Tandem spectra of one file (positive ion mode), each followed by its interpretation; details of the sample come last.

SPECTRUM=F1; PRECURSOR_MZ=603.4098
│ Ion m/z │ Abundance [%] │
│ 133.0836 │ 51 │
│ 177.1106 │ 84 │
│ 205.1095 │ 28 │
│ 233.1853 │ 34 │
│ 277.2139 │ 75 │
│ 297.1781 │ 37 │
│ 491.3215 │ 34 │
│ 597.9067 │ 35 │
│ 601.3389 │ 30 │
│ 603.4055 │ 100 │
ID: Tentative composition C32H59O10+. This scan alone may not settle the call. Much of the strong signal is not assigned to this ion. Retention 12.7 min.

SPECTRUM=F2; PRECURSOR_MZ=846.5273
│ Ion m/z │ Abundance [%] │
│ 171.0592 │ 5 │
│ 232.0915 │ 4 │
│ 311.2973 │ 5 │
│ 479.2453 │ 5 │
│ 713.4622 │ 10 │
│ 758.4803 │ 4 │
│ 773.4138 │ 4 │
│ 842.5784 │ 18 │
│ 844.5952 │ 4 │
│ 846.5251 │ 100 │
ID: Ion formula C36H80NO20+; adduct and structure open. Another ion of the same compound would help confirm this. Retention 12.7 min.

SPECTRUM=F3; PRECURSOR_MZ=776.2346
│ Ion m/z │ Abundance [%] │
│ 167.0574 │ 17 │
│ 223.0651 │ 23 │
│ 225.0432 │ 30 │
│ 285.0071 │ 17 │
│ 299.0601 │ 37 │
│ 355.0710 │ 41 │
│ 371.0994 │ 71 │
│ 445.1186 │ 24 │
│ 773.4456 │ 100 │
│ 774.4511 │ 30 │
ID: Reads as siloxane background ion. Retention 12.7 min.

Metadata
Instrument: maXis 4G
Run type: blank
Data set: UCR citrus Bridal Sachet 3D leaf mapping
